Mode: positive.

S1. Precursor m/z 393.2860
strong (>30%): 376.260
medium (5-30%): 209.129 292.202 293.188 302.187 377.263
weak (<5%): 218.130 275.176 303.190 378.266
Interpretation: Tentatively CC(C)(C)C(=O)Nc1cc(NC(=O)C(C)(C)C)cc(NC(=O)C(C)(C)C)c1 (C21H33N3O3, [M+NH4]+). Class: Benzene and substituted derivatives. RT 5.6 min.
Candidates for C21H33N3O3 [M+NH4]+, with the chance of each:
  CC(C)(C)C(=O)Nc1cc(NC(=O)C(C)(C)C)cc(NC(=O)C(C)(C)C)c1: 67%
  N-[3,5-bis(2-methylbutanoylamino)phenyl]-2-methylbutanamide, CCC(C)C(=O)Nc1cc(NC(=O)C(C)CC)cc(NC(=O)C(C)CC)c1: 5%
  other: 28%
Fragment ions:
  m/z 209.129 C11H17N2O2+
  m/z 292.202 C16H26N3O2+
  m/z 293.188 C16H25N2O3+
  m/z 376.260 C21H34N3O3+ (NH3 lost)

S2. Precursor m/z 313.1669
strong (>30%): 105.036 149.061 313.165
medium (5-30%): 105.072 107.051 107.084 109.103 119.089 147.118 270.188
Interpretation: By mass alone: 109.103 C8H13+. RT 4.2 min.

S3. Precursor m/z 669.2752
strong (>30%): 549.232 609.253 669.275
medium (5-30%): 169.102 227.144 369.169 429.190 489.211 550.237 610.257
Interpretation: Mass differences fit C2H4O2 to 609.253, C6H12O6 to 489.211. RT 5.3 min.

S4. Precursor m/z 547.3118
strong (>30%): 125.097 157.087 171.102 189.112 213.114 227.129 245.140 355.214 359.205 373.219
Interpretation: Tentative composition C27H47O11+. RT 5.4 min.
Fragment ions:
  m/z 125.097 C8H13O+
  m/z 157.087 C8H13O3+
  m/z 171.102 C9H15O3+
  m/z 189.112 C9H17O4+
  m/z 213.114 C11H17O4+
  m/z 227.129 C12H19O4+
  m/z 245.140 C12H21O5+
  m/z 355.214 C19H31O6+
  m/z 359.205 C18H31O7+

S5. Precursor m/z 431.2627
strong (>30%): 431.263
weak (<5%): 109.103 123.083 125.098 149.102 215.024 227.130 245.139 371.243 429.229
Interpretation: Mass differences fit C2H4O2 to 371.243. By mass alone: 109.103 C8H13+. RT 5.1 min.

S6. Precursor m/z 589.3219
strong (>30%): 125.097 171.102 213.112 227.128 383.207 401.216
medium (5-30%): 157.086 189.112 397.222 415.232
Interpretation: Tentative composition C29H49O12+. RT 5.7 min.
Fragment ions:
  m/z 125.097 C8H13O+
  m/z 157.086 C8H13O3+
  m/z 171.102 C9H15O3+
  m/z 189.112 C9H17O4+
  m/z 213.112 C11H17O4+
  m/z 227.128 C12H19O4+
  m/z 383.207 C20H31O7+
  m/z 397.222 C21H33O7+
  m/z 401.216 C20H33O8+
  m/z 415.232 C21H35O8+

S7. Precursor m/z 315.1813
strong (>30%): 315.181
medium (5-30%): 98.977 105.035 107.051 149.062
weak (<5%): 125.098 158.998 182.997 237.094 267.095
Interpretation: By mass alone: 125.098 C8H13O+. RT 4.1 min.

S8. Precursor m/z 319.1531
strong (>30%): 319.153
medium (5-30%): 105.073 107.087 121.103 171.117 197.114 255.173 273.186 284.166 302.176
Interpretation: By mass alone: 121.103 C9H13+, 107.087 C8H11+. RT 5.1 min.

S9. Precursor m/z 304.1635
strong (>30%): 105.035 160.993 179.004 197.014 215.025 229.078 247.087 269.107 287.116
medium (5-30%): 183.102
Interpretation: Not annotated. RT 4.7 min.

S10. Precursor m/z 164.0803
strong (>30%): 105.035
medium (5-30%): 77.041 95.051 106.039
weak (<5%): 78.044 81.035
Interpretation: By mass alone: 95.051 C6H7O+. Tentative formulas, best first: C8H10N3O+ (74% of fragment height). RT 4.6 min.

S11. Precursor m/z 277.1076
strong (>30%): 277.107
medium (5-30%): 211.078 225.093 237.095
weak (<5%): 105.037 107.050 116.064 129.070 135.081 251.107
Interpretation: Probably not a sample metabolite as such: calcium adduct ion, CaC13H21N2S+. RT 4.0 min.

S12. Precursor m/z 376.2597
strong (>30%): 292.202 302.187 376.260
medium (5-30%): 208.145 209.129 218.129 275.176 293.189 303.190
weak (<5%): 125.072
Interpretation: Likely CC(C)(C)C(=O)Nc1cc(NC(=O)C(C)(C)C)cc(NC(=O)C(C)(C)C)c1 (C21H33N3O3, [M+H]+). Class: Benzene and substituted derivatives. RT 5.6 min.
Candidates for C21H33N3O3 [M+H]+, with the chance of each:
  CC(C)(C)C(=O)Nc1cc(NC(=O)C(C)(C)C)cc(NC(=O)C(C)(C)C)c1: 71%
  other: 29%
Fragment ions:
  m/z 125.072 C6H9N2O+
  m/z 208.145 C11H18N3O+
  m/z 209.129 C11H17N2O2+
  m/z 218.129 C12H16N3O+
  m/z 275.176 C16H23N2O2+ (piece *c1cc(NC(=O)C(C)(C)C)cc(NC(=O)C(C)(C)C)c1)
  m/z 292.202 C16H26N3O2+ (piece *Nc1cc(NC(=O)C(C)(C)C)cc(NC(=O)C(C)(C)C)c1)
  m/z 302.187 C17H24N3O2+ (C4H10O lost)
  m/z 376.260 precursor

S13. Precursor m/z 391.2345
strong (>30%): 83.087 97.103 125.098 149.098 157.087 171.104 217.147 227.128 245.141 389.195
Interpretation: Tentative composition C19H35O8+. RT 4.5 min.
Fragment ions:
  m/z 83.087 C6H11+
  m/z 97.103 C7H13+
  m/z 125.098 C8H13O+
  m/z 149.098 C10H13O+
  m/z 157.087 C8H13O3+
  m/z 171.104 C9H15O3+
  m/z 227.128 C12H19O4+
  m/z 245.141 C12H21O5+

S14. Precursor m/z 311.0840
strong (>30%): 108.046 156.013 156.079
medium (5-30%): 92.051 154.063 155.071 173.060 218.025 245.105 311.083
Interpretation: Tentatively Sulfadimethoxine, COc1cc(NS(=O)(=O)c2ccc(N)cc2)nc(OC)n1 (C12H14N4O4S, [M+H]+). A better scan would help confirm this. RT 4.0 min.
Candidates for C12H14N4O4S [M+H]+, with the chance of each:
  Sulfadimethoxine, COc1cc(NS(=O)(=O)c2ccc(N)cc2)nc(OC)n1: 55%
  sulphamoprine, COc1cc(OC)nc(NS(=O)(=O)c2ccc(N)cc2)n1: 6%
  Sulfadoxine, COc1ncnc(NS(=O)(=O)c2ccc(N)cc2)c1OC: 3%
  other: 36%
Fragment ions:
  m/z 92.051 C6H6N+
  m/z 155.071 C8H11O3+
  m/z 156.013 C6H6NO2S+
  m/z 218.025 C6H8N3O4S+ (C6H7N lost)
  m/z 245.105 C12H13N4O2+ (H2O2S lost)
  m/z 311.083 precursor

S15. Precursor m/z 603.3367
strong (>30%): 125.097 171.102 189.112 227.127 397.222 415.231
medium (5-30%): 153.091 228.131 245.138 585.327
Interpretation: Tentative composition C30H51O12+. RT 5.9 min.
Fragment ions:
  m/z 125.097 C8H13O+
  m/z 153.091 C9H13O2+
  m/z 171.102 C9H15O3+
  m/z 189.112 C9H17O4+
  m/z 227.127 C12H19O4+
  m/z 245.138 C12H21O5+
  m/z 397.222 C21H33O7+
  m/z 415.231 C21H35O8+
  m/z 585.327 C30H49O11+ (H2O lost)

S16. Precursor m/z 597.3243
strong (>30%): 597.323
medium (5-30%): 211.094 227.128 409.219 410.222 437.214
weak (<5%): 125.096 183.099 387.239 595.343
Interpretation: Tentative composition C29H50NaO11+. RT 5.8 min.
Fragment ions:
  m/z 125.096 C8H13O+
  m/z 183.099 C8H16NaO3+
  m/z 211.094 C9H16NaO4+
  m/z 437.214 C21H34NaO8+
  m/z 597.323 precursor

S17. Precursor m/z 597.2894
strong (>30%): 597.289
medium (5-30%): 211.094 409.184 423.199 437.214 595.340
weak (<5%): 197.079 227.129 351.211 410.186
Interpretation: Tentative composition C28H46NaO12+. RT 5.5 min.
Fragment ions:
  m/z 211.094 C9H16NaO4+
  m/z 597.289 precursor

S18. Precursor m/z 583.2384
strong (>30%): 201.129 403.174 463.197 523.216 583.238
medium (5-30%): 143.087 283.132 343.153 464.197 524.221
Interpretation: Tentative composition C26H40NaO13+. RT 5.1 min.
Fragment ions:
  m/z 143.087 C11H11+
  m/z 201.129 C14H17O+
  m/z 343.153 C18H24NaO5+
  m/z 403.174 C20H28NaO7+
  m/z 523.216 C24H36NaO11+ (C2H4O2 lost)
  m/z 583.238 precursor

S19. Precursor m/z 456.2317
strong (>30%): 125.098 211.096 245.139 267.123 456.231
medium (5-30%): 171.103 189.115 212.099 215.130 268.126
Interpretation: Tentative formulas, best first: C25H34N3O3S+ (93% of fragment height). RT 4.9 min.

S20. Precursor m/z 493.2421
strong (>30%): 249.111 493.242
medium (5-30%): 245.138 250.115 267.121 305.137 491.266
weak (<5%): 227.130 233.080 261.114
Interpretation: Likely formula C24H38O9 ([M+Na]+, ion C24H38NaO9+). A better scan would help confirm this. RT 5.3 min.
Fragment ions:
  m/z 227.130 C12H19O4+
  m/z 261.114 C15H17O4+
  m/z 493.242 precursor

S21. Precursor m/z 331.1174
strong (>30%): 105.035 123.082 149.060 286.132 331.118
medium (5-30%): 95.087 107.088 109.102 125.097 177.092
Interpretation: Likely formula C18H18O6 ([M+H]+, ion C18H19O6+). Class: Benzene and substituted derivatives. A better scan would help confirm this. RT 4.9 min.
Candidates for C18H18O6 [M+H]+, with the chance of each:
  O=C(OCCOOCCOC(=O)c1ccccc1)c1ccccc1 (in silico): 9%
  O=C(OCCOCCOC(=O)c1ccccc1O)c1ccccc1 (in silico): 3%
  other: 88%
Fragment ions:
  m/z 95.087 C7H11+
  m/z 105.035 C7H5O+
  m/z 109.102 C8H13+
  m/z 123.082 C8H11O+
  m/z 125.097 C8H13O+
  m/z 149.060 C9H9O2+
  m/z 177.092 C11H13O2+
  m/z 331.118 precursor

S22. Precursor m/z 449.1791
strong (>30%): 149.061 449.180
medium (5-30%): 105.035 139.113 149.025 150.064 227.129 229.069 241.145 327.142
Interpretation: Tentative composition C21H30NaO9+. A better scan would help confirm this. RT 5.2 min.
Fragment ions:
  m/z 105.035 C7H5O+
  m/z 139.113 C9H15O+
  m/z 149.025 C8H5O3+
  m/z 149.061 C9H9O2+
  m/z 227.129 C12H19O4+
  m/z 229.069 C8H14NaO6+
  m/z 241.145 C13H21O4+
  m/z 449.180 precursor

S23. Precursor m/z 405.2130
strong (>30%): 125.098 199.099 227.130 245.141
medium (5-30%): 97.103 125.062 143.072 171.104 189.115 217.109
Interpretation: Tentative composition C19H33O9+. RT 4.5 min.
Fragment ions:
  m/z 97.103 C7H13+
  m/z 125.062 C7H9O2+
  m/z 125.098 C8H13O+
  m/z 143.072 C7H11O3+
  m/z 171.104 C9H15O3+
  m/z 189.115 C9H17O4+
  m/z 199.099 C10H15O4+
  m/z 217.109 C10H17O5+
  m/z 227.130 C12H19O4+
  m/z 245.141 C12H21O5+

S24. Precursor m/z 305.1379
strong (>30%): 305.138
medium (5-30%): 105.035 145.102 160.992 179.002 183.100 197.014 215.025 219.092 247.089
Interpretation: No confident match or formula. RT 4.8 min.

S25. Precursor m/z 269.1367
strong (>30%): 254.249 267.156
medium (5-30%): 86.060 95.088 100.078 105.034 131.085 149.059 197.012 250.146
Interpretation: By mass alone: 95.088 C7H11+, 86.060 C4H8NO+. RT 5.4 min.

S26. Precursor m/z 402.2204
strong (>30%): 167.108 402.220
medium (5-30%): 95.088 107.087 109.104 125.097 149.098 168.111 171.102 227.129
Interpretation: By mass alone: 107.087 C8H11+. RT 4.9 min.

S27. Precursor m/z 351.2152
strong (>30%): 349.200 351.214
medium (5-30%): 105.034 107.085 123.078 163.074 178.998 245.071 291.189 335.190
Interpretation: Tentative composition C20H31O5+. A better scan would help confirm this. RT 5.5 min.

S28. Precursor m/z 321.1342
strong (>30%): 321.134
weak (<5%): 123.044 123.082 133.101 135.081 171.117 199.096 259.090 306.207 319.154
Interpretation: No confident match or formula. RT 4.1 min.

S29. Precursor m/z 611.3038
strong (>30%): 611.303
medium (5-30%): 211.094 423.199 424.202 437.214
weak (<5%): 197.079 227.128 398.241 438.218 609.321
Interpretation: Tentative composition C29H48NaO12+. RT 5.7 min.
Fragment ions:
  m/z 197.079 C8H14NaO4+
  m/z 211.094 C9H16NaO4+
  m/z 611.303 precursor

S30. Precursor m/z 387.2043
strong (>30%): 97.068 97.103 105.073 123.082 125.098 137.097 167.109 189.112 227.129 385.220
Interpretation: Tentative composition C19H31O8+. Another ion of the same compound would help confirm this. RT 4.4 min.
Fragment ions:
  m/z 97.103 C7H13+
  m/z 123.082 C8H11O+
  m/z 125.098 C8H13O+
  m/z 137.097 C9H13O+
  m/z 167.109 C10H15O2+
  m/z 189.112 C9H17O4+
  m/z 227.129 C12H19O4+

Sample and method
Instrument: maXis
Material: swab
Project: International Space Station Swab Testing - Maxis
